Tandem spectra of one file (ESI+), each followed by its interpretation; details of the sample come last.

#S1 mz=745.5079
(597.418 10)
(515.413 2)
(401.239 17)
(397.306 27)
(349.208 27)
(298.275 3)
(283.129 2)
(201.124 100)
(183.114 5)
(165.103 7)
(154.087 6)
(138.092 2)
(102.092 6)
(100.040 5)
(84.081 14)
Low-mass fragments fit 165.103 C9H13N2O+, 154.087 C8H12NO2+, 84.081 C5H10N+. No formula scored well. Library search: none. RT 533 s.

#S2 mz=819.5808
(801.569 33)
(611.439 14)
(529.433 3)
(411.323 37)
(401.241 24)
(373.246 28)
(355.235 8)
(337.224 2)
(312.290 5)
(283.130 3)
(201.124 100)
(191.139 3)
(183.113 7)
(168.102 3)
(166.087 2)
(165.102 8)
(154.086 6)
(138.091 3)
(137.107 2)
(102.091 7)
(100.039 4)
Losses from the precursor: H2O to 801.569. Low-mass fragments fit 165.102 C9H13N2O+, 154.086 C8H12NO2+, 102.091 C5H12NO+. No formula scored well. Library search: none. RT 536 s.

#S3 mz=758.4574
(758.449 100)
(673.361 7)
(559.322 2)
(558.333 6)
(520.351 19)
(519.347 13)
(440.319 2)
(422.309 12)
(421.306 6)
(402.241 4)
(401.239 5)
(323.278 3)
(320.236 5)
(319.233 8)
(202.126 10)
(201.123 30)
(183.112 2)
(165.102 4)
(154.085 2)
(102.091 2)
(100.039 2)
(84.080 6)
Low-mass fragments fit 100.039 C4H6NO2+, 84.080 C5H10N+. Often a marker: 84.080 (lysine or pipecolate immonium); isomers are possible. No formula scored well. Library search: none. RT 532 s.

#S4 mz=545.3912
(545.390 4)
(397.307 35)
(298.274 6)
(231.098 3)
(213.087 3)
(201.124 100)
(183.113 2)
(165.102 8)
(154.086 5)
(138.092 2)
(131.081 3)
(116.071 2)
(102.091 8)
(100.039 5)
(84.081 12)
Low-mass fragments fit 165.102 C9H13N2O+, 102.091 C5H12NO+, 84.081 C5H10N+. Tentative formulas, best first: C27H53N4O7+ (score 0.27, explains 100%). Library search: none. RT 535 s.

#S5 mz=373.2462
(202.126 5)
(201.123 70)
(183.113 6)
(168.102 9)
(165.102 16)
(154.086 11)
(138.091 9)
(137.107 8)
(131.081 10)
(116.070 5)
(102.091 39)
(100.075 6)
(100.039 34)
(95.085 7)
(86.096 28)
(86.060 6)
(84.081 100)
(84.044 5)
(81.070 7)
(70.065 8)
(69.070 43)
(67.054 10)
Low-mass fragments fit 100.039 C4H6NO2+, 84.081 C5H10N+, 69.070 C5H9+. Often a marker: 84.081 (lysine or pipecolate immonium); isomers are possible. No formula scored well. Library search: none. RT 536 s.

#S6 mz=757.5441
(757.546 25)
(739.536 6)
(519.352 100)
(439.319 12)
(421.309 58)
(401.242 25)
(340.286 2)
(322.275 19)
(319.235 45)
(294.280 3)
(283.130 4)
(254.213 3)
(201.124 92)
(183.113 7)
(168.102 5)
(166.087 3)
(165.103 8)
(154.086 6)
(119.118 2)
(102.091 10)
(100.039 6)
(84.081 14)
Main product ions: 322.275 C20H36NO2+, 201.124 C9H17N2O3+, 102.091 C5H12NO+, 84.081 C5H10N+. Tentative composition C38H73N6O9+. RT 531 s.

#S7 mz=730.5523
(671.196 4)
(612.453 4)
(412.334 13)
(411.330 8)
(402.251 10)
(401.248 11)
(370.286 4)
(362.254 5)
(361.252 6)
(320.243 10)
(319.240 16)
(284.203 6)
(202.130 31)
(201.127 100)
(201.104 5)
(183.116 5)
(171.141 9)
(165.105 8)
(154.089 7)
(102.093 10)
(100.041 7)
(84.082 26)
Likely formula C37H72N6O8 ([M+H]+, ion C37H73N6O8+). What was isolated is the M+1 isotope of that ion. RT 535 s.

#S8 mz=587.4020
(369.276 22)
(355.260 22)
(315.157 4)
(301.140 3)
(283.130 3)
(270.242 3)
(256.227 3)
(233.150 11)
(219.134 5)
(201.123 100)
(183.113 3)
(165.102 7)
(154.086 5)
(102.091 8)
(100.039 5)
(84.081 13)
Fragment formulas: 369.276 C20H37N2O4+, 355.260 C19H35N2O4+, 201.123 C9H17N2O3+. [M+H]+ of C29H54N4O8; a weak lead is CC(C)CCCCCCCC(=O)N(O)CCCCCNC(=O)CCC(=O)N(O)CCCCCNC(=O)CCC(=O)O or something close to it. RT 532 s.

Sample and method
Source: Streptomyces coelicolor
Instrument: Orbitrap ID-X
Preparation in this study: Culture extracts made by butanol extraction, XAD resin adsorption or methanol pellet extraction; non-targeted LC-MS/MS on an Orbitrap ID-X.
Extract: butanol
Method: Orbitrap ID-X LC-MS/MS
Title: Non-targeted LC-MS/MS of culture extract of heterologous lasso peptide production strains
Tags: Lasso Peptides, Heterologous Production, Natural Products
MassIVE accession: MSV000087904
